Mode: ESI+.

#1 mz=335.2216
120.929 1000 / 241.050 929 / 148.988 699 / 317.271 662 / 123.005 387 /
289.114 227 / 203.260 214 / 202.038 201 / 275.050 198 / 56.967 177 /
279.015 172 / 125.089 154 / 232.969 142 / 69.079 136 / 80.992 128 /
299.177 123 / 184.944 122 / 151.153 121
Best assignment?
Ion formula probably C20H31O4+. Eluted at 11.6 min.

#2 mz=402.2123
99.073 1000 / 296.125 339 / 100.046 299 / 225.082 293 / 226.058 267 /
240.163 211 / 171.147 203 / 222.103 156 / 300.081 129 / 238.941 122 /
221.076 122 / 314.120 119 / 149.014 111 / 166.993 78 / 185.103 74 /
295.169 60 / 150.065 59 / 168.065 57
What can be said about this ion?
Likely siloxane background ion. This scan alone may not settle the call. (p = 0.93). Eluted at 11.6 min.

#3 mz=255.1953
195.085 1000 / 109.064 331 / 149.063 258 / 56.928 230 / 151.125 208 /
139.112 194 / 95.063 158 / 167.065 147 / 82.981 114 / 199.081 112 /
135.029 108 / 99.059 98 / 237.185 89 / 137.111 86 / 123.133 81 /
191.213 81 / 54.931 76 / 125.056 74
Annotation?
Ion formula probably C15H27O3+. Some main peaks are unassigned, so the spectrum may be mixed. Eluted at 11.6 min.

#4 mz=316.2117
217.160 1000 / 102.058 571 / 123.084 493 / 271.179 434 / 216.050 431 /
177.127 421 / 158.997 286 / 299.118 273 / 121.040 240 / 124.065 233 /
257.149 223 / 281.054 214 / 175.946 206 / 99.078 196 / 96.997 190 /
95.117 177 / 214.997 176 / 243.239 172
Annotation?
Ion formula C16H30NO5+; adduct and structure open. This scan alone may not settle the call. Some main peaks are unassigned, so the spectrum may be mixed. Eluted at 11.6 min.

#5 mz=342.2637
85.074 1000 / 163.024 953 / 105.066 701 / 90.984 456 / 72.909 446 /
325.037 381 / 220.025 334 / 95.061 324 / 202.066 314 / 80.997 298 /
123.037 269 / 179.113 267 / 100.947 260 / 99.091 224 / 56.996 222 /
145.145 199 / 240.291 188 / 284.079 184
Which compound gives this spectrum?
Ion formula probably C19H36NO4+. Some main peaks are unassigned, so the spectrum may be mixed. Eluted at 11.6 min.

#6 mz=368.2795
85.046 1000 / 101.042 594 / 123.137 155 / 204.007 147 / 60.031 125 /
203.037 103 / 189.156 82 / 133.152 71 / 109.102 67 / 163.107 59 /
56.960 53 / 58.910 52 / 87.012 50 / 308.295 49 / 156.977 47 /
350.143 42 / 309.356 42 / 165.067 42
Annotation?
Ion formula C21H38NO4+; adduct and structure open. This scan alone may not settle the call. Some main peaks are unassigned, so the spectrum may be mixed. Eluted at 11.6 min.

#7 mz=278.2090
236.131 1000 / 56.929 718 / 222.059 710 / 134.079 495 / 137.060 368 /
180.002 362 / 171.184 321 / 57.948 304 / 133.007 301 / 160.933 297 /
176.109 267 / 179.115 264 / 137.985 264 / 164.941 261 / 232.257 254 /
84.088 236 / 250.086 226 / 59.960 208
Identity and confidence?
No formula scored well. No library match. Eluted at 11.6 min.

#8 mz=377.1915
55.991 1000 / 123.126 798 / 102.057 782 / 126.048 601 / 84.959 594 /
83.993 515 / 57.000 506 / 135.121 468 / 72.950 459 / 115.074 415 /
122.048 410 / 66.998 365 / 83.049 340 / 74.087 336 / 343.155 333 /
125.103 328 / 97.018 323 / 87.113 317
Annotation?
No formula scored well. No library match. Eluted at 11.6 min.

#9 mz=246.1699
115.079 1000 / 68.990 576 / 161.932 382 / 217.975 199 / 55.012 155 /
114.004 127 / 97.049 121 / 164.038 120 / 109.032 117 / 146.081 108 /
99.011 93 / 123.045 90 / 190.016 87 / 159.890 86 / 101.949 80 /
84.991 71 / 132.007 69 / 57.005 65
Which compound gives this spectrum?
Ion formula probably C12H24NO4+. Some main peaks are unassigned, so the spectrum may be mixed. Eluted at 11.6 min.

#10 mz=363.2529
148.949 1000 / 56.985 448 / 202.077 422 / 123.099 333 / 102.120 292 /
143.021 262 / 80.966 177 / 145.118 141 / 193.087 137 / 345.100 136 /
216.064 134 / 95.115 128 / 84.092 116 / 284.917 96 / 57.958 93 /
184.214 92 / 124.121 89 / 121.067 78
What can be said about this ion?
Ion formula probably C22H35O4+. Some main peaks are unassigned, so the spectrum may be mixed. Eluted at 11.6 min.

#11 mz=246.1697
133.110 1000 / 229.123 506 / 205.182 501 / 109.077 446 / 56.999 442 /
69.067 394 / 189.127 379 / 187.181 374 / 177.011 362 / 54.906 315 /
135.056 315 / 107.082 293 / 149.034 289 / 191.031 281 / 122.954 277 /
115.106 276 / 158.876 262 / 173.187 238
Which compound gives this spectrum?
Ion formula probably C12H24NO4+. Some main peaks are unassigned, so the spectrum may be mixed. Eluted at 11.6 min.

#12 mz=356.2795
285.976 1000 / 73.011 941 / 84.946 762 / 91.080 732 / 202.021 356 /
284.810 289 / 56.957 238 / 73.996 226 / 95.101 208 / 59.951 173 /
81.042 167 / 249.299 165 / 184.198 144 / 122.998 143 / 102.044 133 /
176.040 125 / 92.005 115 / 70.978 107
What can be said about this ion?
Ion formula probably C20H38NO4+. Another ion of the same compound would help confirm this. Some main peaks are unassigned, so the spectrum may be mixed. Eluted at 11.6 min.

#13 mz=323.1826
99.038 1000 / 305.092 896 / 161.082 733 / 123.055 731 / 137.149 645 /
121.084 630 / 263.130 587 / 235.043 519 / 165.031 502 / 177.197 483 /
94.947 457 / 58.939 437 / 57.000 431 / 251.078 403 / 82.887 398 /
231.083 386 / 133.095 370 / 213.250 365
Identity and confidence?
Ion formula probably C16H28NaO5+. Another ion of the same compound would help confirm this. Eluted at 11.6 min.

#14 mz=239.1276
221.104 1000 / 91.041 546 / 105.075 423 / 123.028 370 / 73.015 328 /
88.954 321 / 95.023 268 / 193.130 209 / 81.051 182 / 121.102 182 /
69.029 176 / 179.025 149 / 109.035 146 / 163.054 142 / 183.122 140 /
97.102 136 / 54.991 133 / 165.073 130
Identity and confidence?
No formula scored well. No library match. Eluted at 11.6 min.

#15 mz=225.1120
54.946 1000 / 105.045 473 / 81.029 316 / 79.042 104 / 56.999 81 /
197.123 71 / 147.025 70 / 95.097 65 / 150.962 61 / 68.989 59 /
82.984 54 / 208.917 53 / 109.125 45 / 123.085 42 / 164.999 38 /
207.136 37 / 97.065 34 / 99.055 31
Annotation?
Ion formula C12H17O4+; adduct and structure open. This scan alone may not settle the call. Eluted at 11.6 min.

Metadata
Organism or sample type: Homo sapiens
Mass spectrometer: Orbitrap Eclipse
Study design: Lipidomics of NIST SRM 1950 reference plasma was used to test a capillary LC/nanoelectrospray method on an Orbitrap Tribrid instrument. MS/MS acquisition in the Orbitrap analyzer was compared with acquisition in the quadrupole linear ion trap (QLT), each in triplicate.
Sample: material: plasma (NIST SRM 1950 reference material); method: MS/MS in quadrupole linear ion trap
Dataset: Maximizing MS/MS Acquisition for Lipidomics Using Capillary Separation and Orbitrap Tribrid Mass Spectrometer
Keywords: lipidomics, nanoLC, tribrid instrument
